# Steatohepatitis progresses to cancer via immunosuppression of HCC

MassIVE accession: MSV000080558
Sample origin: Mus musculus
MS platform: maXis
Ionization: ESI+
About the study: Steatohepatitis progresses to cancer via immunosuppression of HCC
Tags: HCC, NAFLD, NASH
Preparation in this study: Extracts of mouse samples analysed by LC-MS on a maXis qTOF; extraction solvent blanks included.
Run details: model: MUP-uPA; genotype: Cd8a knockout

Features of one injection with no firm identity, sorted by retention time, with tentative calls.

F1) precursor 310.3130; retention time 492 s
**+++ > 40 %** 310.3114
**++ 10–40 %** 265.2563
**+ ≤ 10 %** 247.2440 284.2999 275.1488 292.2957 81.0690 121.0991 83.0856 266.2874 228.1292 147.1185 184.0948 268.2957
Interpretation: Tentative composition C20H40NO+. A better scan would help confirm this.

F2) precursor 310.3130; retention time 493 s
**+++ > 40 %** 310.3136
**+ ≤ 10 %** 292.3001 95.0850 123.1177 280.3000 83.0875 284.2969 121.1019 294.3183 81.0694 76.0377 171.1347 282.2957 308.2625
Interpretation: Tentative composition C20H40NO+.

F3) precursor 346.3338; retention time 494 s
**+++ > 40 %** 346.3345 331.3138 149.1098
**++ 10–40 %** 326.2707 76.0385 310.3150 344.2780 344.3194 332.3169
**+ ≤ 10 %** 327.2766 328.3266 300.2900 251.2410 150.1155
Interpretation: Tentative composition C20H44NO3+. A better scan would help confirm this.
Assigned peaks: 76.0385 C2H6NO2+; 251.2410 C17H31O+ (C3H13NO2 lost); 300.2900 C18H38NO2+ (C2H6O lost); 310.3150 C20H40NO+ (2 H2O lost); 328.3266 C20H42NO2+ (H2O lost); 346.3345 C20H44NO3+ precursor

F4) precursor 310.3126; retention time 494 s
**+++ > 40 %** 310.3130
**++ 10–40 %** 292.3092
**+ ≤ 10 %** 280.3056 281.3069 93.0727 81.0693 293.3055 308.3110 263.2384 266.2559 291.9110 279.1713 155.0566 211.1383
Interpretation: Tentative composition C20H40NO+. A better scan would help confirm this.

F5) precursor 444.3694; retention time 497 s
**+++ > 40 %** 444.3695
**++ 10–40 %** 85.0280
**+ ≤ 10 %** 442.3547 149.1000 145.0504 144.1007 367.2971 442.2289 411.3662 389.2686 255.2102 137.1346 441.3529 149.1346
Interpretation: Tentative composition C25H50NO5+. Class: Fatty Acyls.
Assigned peaks: 85.0280 C4H5O2+; 137.1346 C10H17+; 145.0504 C6H9O4+; 149.1346 C11H17+; 444.3695 C25H50NO5+ precursor

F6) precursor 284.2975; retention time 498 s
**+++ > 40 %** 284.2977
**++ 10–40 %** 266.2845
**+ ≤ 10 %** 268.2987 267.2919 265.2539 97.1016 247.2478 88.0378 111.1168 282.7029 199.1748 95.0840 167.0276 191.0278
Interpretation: Ion C18H38NO+, likely [M+H]+ of C18H37NO; structure open.

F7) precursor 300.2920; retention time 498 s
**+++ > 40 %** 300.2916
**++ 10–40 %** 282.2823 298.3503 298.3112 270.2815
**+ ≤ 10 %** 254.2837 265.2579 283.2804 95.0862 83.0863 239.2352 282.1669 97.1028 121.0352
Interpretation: Tentative composition C18H38NO2+.

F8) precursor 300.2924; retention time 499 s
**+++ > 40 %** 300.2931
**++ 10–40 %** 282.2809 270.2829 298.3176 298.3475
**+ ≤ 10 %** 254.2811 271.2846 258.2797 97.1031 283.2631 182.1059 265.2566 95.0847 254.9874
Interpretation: Tentative composition C18H38NO2+.

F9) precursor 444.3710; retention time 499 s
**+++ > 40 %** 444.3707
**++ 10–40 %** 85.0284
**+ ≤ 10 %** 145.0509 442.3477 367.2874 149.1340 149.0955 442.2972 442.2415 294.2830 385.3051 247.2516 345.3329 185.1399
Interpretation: A weak lead: CAR 18:0;O, C25H49NO5, [M+H]+.
Assigned peaks: 85.0284 C4H5O2+; 145.0509 C6H9O4+; 149.0955 C10H13O+; 149.1340 C11H17+; 294.2830 C19H36NO+; 367.2874 C22H39O4+ (C3H11NO lost); 444.3707 C25H50NO5+ precursor

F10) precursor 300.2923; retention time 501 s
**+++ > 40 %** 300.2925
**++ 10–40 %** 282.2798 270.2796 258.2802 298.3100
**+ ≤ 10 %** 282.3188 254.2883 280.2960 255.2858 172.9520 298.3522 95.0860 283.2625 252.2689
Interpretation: The ion is C18H38NO2+.

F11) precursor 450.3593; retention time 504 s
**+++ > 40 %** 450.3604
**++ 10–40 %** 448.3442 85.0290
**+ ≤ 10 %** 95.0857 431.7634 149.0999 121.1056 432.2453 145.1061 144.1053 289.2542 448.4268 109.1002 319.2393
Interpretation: Tentative composition C27H48NO4+.

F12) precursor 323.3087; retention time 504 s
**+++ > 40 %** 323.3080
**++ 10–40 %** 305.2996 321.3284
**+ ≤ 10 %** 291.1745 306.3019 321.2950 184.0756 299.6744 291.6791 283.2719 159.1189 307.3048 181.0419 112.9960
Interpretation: Losses from the precursor: H2O to 305.2996. Formula: undetermined. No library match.

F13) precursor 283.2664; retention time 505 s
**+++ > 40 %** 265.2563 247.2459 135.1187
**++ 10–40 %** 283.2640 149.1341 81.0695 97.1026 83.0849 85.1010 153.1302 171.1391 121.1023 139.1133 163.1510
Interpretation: A weak lead: FA 18:1, C18H34O2, [M+H]+.
Assigned peaks: 81.0695 C6H9+; 83.0849 C6H11+; 85.1010 C6H13+; 97.1026 C7H13+; 121.1023 C9H13+; 135.1187 C10H15+; 139.1133 C9H15O+; 149.1341 C11H17+; 153.1302 C10H17O+; 171.1391 C10H19O2+; 247.2459 C18H31+ (2 H2O lost); 265.2563 C18H33O+ (H2O lost); 283.2640 C18H35O2+ precursor

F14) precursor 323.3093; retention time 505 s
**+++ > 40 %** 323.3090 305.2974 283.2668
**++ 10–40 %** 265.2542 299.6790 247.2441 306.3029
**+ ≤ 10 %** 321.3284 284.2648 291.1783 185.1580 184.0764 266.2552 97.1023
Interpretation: Losses from the precursor: H2O to 305.2974. Fragments with one fitting formula: 97.1023 C7H13+. Formula: undetermined. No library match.

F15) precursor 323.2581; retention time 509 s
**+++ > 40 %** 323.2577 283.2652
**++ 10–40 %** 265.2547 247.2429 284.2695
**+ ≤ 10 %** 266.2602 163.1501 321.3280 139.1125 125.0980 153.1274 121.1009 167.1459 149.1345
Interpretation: Tentative composition C18H36NaO3+.
Assigned peaks: 125.0980 C8H13O+; 139.1125 C9H15O+; 149.1345 C11H17+; 163.1501 C12H19+; 167.1459 C11H19O+; 283.2652 C18H35O2+ (HNaO lost); 323.2577 C18H36NaO3+ precursor

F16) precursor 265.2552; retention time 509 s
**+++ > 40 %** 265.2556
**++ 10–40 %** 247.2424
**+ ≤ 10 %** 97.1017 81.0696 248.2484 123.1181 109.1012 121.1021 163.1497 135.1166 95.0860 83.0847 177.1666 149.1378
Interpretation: The ion is C18H33O+. A better scan would help confirm this.
Assigned peaks: 81.0696 C6H9+; 83.0847 C6H11+; 95.0860 C7H11+; 97.1017 C7H13+; 109.1012 C8H13+; 121.1021 C9H13+; 123.1181 C9H15+; 135.1166 C10H15+; 163.1497 C12H19+; 177.1666 C13H21+ (C5H12O lost); 247.2424 C18H31+ (H2O lost); 265.2556 C18H33O+ precursor

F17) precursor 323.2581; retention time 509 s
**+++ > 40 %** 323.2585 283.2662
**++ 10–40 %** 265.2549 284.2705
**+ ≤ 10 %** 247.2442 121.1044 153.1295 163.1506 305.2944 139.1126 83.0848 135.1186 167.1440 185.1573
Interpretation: Tentative composition C18H36NaO3+.
Assigned peaks: 83.0848 C6H11+; 135.1186 C10H15+; 139.1126 C9H15O+; 153.1295 C10H17O+; 163.1506 C12H19+; 167.1440 C11H19O+; 283.2662 C18H35O2+ (HNaO lost); 323.2585 C18H36NaO3+ precursor

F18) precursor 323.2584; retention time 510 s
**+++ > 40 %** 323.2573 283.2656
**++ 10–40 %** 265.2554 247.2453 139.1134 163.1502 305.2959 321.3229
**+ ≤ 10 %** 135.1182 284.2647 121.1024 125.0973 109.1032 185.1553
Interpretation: Tentative composition C18H36NaO3+.
Assigned peaks: 109.1032 C8H13+; 121.1024 C9H13+; 125.0973 C8H13O+; 135.1182 C10H15+; 139.1134 C9H15O+; 163.1502 C12H19+; 185.1553 C11H21O2+; 247.2453 C18H31+ (H5NaO3 lost); 265.2554 C18H33O+ (H3NaO2 lost); 283.2656 C18H35O2+ (HNaO lost); 323.2573 C18H36NaO3+ precursor

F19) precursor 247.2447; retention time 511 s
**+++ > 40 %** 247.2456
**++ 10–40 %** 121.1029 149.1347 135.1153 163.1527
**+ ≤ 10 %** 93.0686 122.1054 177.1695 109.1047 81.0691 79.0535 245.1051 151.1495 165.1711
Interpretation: Tentative composition C18H31+. A better scan would help confirm this.

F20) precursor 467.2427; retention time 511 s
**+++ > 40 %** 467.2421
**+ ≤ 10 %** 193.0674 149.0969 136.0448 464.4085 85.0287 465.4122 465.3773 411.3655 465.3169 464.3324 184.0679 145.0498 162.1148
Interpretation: Tentative formulas, best first: C21H40O9P+ (57% of fragment height). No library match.

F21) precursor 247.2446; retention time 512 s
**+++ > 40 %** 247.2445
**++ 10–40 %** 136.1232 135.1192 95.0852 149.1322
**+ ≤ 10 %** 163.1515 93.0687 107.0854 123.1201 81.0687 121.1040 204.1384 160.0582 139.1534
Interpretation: Tentative composition C18H31+.
Assigned peaks: 81.0687 C6H9+; 93.0687 C7H9+; 95.0852 C7H11+; 107.0854 C8H11+; 121.1040 C9H13+; 135.1192 C10H15+; 149.1322 C11H17+ (C7H14 lost); 247.2445 C18H31+ precursor

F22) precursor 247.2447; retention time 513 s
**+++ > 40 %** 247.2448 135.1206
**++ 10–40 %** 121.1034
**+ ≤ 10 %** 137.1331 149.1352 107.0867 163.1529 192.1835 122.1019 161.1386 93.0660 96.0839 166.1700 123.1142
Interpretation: The ion is C18H31+. A better scan would help confirm this.

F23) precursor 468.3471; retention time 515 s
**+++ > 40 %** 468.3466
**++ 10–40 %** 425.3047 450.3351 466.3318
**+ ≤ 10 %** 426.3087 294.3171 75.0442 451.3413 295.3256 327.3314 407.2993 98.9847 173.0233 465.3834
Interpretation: A weak lead: LPE O-18:0, C23H50NO6P, [M+H]+.
Assigned peaks: 75.0442 C3H7O2+; 98.9847 H4O4P+; 294.3171 C20H40N+; 327.3314 C21H43O2+; 407.2993 C21H44O5P+ (C2H7NO lost); 425.3047 C21H46O6P+ (C2H5N lost); 450.3351 C23H49NO5P+ (H2O lost); 468.3466 C23H51NO6P+ precursor

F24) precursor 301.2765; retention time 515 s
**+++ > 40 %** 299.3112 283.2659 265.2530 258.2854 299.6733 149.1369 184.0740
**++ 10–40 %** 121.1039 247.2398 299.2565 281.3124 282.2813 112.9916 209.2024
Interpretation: Losses from the precursor: H2O to 283.2659. Formula: undetermined. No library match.

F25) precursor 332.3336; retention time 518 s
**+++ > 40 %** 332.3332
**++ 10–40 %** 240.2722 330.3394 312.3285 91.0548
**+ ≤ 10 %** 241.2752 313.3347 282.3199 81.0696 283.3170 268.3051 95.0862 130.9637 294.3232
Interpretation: [M]+ of C23H42N; probably Benzyl-dimethyl-tetradecylammonium, CCCCCCCCCCCCCC[N+](C)(C)Cc1ccccc1 or a near isomer.

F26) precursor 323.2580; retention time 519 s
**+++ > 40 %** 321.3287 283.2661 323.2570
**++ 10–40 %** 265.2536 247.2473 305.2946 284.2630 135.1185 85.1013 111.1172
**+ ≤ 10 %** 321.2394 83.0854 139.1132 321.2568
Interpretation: Tentative composition C20H35O3+. A better scan would help confirm this.
Assigned peaks: 83.0854 C6H11+; 85.1013 C6H13+; 111.1172 C8H15+; 135.1185 C10H15+; 139.1132 C9H15O+; 265.2536 C18H33O+ (C2H2O2 lost); 323.2570 C20H35O3+ precursor

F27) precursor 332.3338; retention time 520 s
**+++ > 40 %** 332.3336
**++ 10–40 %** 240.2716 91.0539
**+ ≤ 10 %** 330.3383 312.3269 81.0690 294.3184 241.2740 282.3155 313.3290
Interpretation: [M]+ of C23H42N; probably Benzyl-dimethyl-tetradecylammonium, CCCCCCCCCCCCCC[N+](C)(C)Cc1ccccc1 or a near isomer.
Assigned peaks: 81.0690 C6H9+; 91.0539 C7H7+; 240.2716 C16H34N+ (C7H8 lost); 282.3155 C19H40N+ (C4H2 lost); 294.3184 C20H40N+ (C3H2 lost); 332.3336 C23H42N+ precursor
Candidates for C23H42N [M]+, with the chance of each: Benzyl-dimethyl-tetradecylammonium, CCCCCCCCCCCCCC[N+](C)(C)Cc1ccccc1 0.84; other 0.16

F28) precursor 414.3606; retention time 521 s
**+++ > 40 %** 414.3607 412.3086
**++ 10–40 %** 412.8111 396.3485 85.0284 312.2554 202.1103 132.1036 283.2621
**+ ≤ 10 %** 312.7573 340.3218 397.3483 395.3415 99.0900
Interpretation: Tentative composition C24H48NO4+.
Assigned peaks: 85.0284 C4H5O2+; 132.1036 C6H14NO2+; 202.1103 C9H16NO4+; 283.2621 C18H35O2+; 312.2554 C18H34NO3+; 340.3218 C21H42NO2+ (C3H6O2 lost); 396.3485 C24H46NO3+ (H2O lost); 414.3607 C24H48NO4+ precursor

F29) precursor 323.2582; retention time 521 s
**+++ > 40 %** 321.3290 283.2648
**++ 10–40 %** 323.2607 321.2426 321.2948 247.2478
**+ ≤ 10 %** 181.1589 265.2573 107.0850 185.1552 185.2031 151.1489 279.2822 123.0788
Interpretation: Tentative composition C20H35O3+. A better scan would help confirm this.
